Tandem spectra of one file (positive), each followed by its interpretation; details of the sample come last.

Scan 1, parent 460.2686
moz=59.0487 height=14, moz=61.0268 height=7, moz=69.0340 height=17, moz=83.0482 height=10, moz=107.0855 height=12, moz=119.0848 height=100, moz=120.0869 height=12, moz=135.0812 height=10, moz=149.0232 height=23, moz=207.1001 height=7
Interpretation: Tentative composition C26H38NO6+. This scan alone may not settle the call. Estimated probability 0.82. RT = 19.4 min.
Peak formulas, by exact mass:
m/z 207.1001 C12H15O3+
m/z 149.0232 C8H5O3+
m/z 135.0812 C9H11O+
m/z 119.0848 C9H11+
m/z 107.0855 C8H11+
m/z 83.0482 C5H7O+
m/z 69.0340 C4H5O+
m/z 59.0487 C3H7O+

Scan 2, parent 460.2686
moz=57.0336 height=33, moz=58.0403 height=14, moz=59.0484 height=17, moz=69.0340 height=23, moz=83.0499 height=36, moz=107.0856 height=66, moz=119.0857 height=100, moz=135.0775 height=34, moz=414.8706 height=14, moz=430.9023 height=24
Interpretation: Tentative composition C26H38NO6+. This scan alone may not settle the call. Estimated probability 0.82. RT = 19.4 min.
Peak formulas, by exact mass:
m/z 119.0857 C9H11+
m/z 107.0856 C8H11+
m/z 83.0499 C5H7O+
m/z 69.0340 C4H5O+
m/z 59.0484 C3H7O+
m/z 57.0336 C3H5O+

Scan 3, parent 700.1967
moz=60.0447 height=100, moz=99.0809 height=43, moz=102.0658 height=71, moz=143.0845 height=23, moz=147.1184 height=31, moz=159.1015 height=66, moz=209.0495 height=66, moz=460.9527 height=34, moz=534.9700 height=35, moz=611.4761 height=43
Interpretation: Fragments with one fitting formula: 143.0845 C11H11+, 102.0658 C3H8N3O+, 99.0809 C6H11O+, 60.0447 C2H6NO+. No formula scored well. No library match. RT = 19.4 min

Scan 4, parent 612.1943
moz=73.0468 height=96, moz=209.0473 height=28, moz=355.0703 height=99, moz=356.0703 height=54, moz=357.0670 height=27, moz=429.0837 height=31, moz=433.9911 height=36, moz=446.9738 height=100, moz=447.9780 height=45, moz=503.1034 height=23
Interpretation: Reads as siloxane background ion. This scan alone may not settle the call. Estimated probability 0.93. RT = 19.4 min

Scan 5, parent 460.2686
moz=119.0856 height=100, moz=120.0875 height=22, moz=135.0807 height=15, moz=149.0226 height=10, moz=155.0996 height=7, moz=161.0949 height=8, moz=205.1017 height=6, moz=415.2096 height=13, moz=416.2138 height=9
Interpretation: Tentative composition C26H38NO6+. This scan alone may not settle the call. Estimated probability 0.82. RT = 19.4 min.
Peak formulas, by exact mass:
m/z 415.2096 C24H31O6+
m/z 205.1017 C16H13+
m/z 161.0949 C11H13O+
m/z 149.0226 C8H5O3+
m/z 135.0807 C9H11O+
m/z 119.0856 C9H11+

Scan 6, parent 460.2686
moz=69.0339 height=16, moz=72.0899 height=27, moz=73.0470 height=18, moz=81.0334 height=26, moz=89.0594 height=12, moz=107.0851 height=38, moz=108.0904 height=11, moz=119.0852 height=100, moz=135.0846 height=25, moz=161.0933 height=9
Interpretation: Tentative composition C26H38NO6+. This scan alone may not settle the call. Estimated probability 0.83. RT = 19.4 min.
Peak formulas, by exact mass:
m/z 119.0852 C9H11+
m/z 107.0851 C8H11+
m/z 81.0334 C5H5O+
m/z 69.0339 C4H5O+

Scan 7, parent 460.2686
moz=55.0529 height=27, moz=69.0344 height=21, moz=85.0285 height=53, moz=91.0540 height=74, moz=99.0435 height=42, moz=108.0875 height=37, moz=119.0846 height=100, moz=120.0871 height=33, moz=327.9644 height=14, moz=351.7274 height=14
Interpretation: Tentative composition C26H38NO6+. This scan alone may not settle the call. Estimated probability 0.81. RT = 19.4 min.
Peak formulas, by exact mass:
m/z 119.0846 C9H11+
m/z 99.0435 C5H7O2+
m/z 91.0540 C7H7+
m/z 85.0285 C4H5O2+
m/z 69.0344 C4H5O+

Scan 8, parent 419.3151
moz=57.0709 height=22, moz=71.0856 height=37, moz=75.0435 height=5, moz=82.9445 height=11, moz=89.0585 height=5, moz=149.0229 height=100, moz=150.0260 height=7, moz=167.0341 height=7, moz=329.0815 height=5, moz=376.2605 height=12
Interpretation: Tentative formulas, best first: C26H43O4+ (52% of fragment height). Top candidate: [M+H]+ of C26H42O4. If C26H43O4+: fragment formulas: 167.0341 C8H7O4+, 149.0229 C8H5O3+, 75.0435 C3H7O2+, 71.0856 C5H11+. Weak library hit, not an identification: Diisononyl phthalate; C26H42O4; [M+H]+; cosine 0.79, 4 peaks. RT = 19.4 min

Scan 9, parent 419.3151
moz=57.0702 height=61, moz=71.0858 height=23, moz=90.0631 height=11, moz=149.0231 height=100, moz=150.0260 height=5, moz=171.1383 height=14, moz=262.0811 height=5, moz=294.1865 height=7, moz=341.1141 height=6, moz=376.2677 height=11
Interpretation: Tentative formulas, best first: C26H43O4+ (63% of fragment height). Top candidate: [M+H]+ of C26H42O4. If C26H43O4+: fragment formulas: 171.1383 C10H19O2+, 149.0231 C8H5O3+, 71.0858 C5H11+, 57.0702 C4H9+. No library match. RT = 19.4 min

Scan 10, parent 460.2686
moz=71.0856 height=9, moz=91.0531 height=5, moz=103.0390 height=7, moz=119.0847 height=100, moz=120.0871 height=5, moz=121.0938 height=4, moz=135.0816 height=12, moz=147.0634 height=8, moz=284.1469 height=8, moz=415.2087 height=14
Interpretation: Tentative composition C26H38NO6+. This scan alone may not settle the call. Estimated probability 0.81. RT = 19.4 min.
Peak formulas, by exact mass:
m/z 415.2087 C24H31O6+
m/z 119.0847 C9H11+
m/z 103.0390 C4H7O3+
m/z 91.0531 C7H7+
m/z 71.0856 C5H11+

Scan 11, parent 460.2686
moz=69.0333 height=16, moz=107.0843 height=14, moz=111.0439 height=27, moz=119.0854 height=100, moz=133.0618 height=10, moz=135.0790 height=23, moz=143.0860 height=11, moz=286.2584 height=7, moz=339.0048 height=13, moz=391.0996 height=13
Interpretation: Tentative composition C26H38NO6+. This scan alone may not settle the call. Estimated probability 0.83. RT = 19.4 min.
Peak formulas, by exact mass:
m/z 143.0860 C11H11+
m/z 119.0854 C9H11+
m/z 111.0439 C6H7O2+
m/z 69.0333 C4H5O+

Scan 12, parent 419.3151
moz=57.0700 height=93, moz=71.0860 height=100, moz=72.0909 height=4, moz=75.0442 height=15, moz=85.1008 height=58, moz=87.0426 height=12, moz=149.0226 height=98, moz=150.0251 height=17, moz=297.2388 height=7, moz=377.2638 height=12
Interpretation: Tentative formulas, best first: C26H43O4+ (69% of fragment height). If C26H43O4+: main product ions: 149.0226 C8H5O3+, 85.1008 C6H13+, 75.0442 C3H7O2+, 71.0860 C5H11+, 57.0700 C4H9+. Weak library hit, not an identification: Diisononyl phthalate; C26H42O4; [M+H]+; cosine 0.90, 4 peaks. RT = 19.4 min

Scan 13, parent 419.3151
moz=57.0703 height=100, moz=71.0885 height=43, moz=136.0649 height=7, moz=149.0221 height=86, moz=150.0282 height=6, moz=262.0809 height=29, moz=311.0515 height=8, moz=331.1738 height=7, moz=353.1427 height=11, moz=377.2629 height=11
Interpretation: C26H43O4+; most likely C26H42O4 as [M+H]+. No structure assigned. This scan alone may not settle the call. Estimated probability 0.93. RT = 19.4 min.
Peak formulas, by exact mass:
m/z 149.0221 C8H5O3+
m/z 57.0703 C4H9+

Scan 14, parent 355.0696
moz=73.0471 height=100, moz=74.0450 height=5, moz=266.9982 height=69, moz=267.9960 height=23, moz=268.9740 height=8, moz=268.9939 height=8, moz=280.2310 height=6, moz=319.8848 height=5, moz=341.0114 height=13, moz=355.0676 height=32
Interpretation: Reads as siloxane background ion. Estimated probability 0.95. RT = 19.5 min

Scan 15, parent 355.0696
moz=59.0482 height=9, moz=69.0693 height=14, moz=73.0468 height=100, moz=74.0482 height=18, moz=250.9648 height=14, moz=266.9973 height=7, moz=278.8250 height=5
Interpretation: Reads as siloxane background ion. Estimated probability 0.95. RT = 19.5 min

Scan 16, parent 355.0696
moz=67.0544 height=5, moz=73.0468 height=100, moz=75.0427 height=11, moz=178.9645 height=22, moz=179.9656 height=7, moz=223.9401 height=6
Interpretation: Reads as siloxane background ion. Estimated probability 0.95. RT = 19.5 min

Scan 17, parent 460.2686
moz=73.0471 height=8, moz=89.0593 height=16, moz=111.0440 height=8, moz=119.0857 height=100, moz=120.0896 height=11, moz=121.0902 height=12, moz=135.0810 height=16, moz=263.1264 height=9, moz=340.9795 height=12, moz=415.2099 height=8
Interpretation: Tentative composition C26H38NO6+. This scan alone may not settle the call. Estimated probability 0.79. RT = 19.5 min.
Peak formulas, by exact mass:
m/z 415.2099 C24H31O6+
m/z 263.1264 C15H19O4+
m/z 135.0810 C9H11O+
m/z 119.0857 C9H11+
m/z 111.0440 C6H7O2+

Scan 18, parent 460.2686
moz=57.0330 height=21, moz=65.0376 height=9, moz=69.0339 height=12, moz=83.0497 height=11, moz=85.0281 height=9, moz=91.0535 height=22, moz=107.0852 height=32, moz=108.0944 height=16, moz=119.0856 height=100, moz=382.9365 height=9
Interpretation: Tentative composition C26H38NO6+. This scan alone may not settle the call. Estimated probability 0.79. RT = 19.5 min.
Peak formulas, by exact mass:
m/z 119.0856 C9H11+
m/z 107.0852 C8H11+
m/z 91.0535 C7H7+
m/z 85.0281 C4H5O2+
m/z 83.0497 C5H7O+
m/z 69.0339 C4H5O+
m/z 65.0376 C5H5+
m/z 57.0330 C3H5O+

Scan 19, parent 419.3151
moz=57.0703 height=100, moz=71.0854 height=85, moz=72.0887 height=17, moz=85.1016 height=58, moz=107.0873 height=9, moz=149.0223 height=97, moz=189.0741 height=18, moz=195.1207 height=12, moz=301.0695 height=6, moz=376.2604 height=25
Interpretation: Tentative formulas, best first: C26H43O4+ (67% of fragment height). Top candidate: [M+H]+ of C26H42O4. If C26H43O4+: fragments: 149.0223 C8H5O3+, 85.1016 C6H13+, 71.0854 C5H11+, 57.0703 C4H9+. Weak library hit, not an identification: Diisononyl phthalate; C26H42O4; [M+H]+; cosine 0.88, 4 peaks. RT = 19.5 min

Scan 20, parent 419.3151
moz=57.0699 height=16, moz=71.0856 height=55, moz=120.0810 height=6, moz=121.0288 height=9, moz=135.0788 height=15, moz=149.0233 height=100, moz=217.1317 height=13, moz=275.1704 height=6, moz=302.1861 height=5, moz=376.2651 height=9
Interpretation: Fragments with one fitting formula: 120.0810 C8H10N+, 71.0856 C5H11+, 57.0699 C4H9+. No formula scored well. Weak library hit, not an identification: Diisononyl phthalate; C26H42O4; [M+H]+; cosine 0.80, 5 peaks. RT = 19.5 min

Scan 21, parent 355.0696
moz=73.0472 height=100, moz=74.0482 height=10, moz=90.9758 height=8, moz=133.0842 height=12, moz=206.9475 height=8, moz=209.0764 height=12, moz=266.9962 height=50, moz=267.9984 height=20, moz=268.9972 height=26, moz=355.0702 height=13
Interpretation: Reads as siloxane background ion. Estimated probability 0.95. RT = 19.5 min

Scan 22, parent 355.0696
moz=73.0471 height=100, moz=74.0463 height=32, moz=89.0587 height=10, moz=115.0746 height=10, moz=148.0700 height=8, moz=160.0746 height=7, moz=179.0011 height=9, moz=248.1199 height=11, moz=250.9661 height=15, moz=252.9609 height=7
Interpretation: Reads as siloxane background ion. Estimated probability 0.95. RT = 19.5 min

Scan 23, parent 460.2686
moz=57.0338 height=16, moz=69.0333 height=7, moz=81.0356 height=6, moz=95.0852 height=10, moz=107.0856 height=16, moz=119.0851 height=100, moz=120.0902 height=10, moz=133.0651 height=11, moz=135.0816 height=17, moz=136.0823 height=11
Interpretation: Tentative composition C27H34N5O2+. This scan alone may not settle the call. Estimated probability 0.81. RT = 19.5 min.
Peak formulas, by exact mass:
m/z 133.0651 C9H9O+
m/z 119.0851 C9H11+
m/z 107.0856 C8H11+
m/z 95.0852 C7H11+
m/z 69.0333 C4H5O+
m/z 57.0338 C3H5O+

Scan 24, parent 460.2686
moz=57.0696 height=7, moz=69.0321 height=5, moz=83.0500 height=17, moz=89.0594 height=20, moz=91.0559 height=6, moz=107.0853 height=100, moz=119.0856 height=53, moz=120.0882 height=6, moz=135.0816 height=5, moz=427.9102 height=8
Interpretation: Tentative composition C27H34N5O2+. This scan alone may not settle the call. Estimated probability 0.81. RT = 19.5 min.
Peak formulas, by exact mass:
m/z 119.0856 C9H11+
m/z 107.0853 C8H11+
m/z 83.0500 C5H7O+
m/z 57.0696 C4H9+

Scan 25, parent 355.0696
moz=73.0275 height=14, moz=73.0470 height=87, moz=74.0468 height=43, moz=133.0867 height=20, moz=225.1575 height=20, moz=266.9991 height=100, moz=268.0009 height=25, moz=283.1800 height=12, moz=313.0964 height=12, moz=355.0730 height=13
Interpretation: Reads as siloxane background ion. Estimated probability 0.95. RT = 19.5 min

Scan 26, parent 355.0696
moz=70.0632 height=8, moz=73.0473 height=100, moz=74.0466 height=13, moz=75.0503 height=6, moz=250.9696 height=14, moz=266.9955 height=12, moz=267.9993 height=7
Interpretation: Reads as siloxane background ion. Estimated probability 0.95. RT = 19.5 min

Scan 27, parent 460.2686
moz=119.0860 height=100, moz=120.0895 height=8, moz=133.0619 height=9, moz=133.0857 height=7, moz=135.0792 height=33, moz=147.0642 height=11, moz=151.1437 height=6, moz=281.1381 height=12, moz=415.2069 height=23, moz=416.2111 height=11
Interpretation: Tentative composition C27H34N5O2+. This scan alone may not settle the call. Estimated probability 0.81. RT = 19.5 min.
Peak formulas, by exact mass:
m/z 281.1381 C16H17N4O+
m/z 135.0792 C7H9N3+•
m/z 119.0860 C9H11+

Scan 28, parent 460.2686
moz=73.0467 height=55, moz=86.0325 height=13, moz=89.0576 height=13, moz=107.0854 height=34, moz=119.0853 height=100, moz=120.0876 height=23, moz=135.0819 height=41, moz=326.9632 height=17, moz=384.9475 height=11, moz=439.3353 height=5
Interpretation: Tentative composition C27H34N5O2+. This scan alone may not settle the call. RT = 19.5 min

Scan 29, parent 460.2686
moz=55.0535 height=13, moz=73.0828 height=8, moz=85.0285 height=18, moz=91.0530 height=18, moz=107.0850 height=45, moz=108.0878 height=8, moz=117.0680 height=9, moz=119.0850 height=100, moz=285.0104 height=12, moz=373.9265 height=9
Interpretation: Tentative composition C27H34N5O2+. This scan alone may not settle the call. Estimated probability 0.81. RT = 19.5 min.
Peak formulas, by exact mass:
m/z 119.0850 C9H11+
m/z 107.0850 C8H11+
m/z 85.0285 C4H5O2+
m/z 55.0535 C4H7+

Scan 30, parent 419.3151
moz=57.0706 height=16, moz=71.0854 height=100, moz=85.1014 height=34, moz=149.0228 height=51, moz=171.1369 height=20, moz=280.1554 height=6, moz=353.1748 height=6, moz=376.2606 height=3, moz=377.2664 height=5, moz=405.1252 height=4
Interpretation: Tentative formulas, best first: C26H43O4+ (76% of fragment height). Top candidate: [M+H]+ of C26H42O4. If C26H43O4+: fragment formulas: 377.2664 C23H37O4+, 171.1369 C10H19O2+, 149.0228 C8H5O3+, 85.1014 C6H13+, 71.0854 C5H11+, 57.0706 C4H9+. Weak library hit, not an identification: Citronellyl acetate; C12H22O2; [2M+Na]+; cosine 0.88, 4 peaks. RT = 19.5 min

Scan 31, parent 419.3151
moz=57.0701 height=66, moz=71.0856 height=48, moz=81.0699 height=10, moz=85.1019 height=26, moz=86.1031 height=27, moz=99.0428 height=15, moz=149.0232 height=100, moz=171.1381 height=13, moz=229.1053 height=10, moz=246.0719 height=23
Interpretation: Tentative formulas, best first: C26H43O4+ (62% of fragment height). If C26H43O4+: peaks explained: 171.1381 C10H19O2+, 149.0232 C8H5O3+, 85.1019 C6H13+, 81.0699 C6H9+, 71.0856 C5H11+, 57.0701 C4H9+. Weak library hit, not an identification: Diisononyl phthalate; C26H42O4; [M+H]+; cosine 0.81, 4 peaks. RT = 19.5 min

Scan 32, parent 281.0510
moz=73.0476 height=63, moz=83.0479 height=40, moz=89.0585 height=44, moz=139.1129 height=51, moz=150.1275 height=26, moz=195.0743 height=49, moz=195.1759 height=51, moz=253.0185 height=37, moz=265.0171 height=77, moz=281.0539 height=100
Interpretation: Reads as siloxane background ion. This scan alone may not settle the call. Estimated probability 0.93. RT = 19.5 min

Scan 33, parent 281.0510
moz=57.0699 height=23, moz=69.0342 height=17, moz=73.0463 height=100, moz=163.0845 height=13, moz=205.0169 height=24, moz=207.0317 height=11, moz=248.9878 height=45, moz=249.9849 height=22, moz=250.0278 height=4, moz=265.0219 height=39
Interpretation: Reads as siloxane background ion. Estimated probability 0.95. RT = 19.5 min

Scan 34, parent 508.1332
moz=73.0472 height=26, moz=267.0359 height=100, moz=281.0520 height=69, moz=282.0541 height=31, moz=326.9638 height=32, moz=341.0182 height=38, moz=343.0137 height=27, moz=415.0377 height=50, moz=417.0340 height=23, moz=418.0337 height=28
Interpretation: Reads as siloxane background ion. Estimated probability 0.95. RT = 19.5 min

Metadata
Mass spectrometer: 6545 Q-TOF LC/MS
Sample metadata: run type: blank
Project: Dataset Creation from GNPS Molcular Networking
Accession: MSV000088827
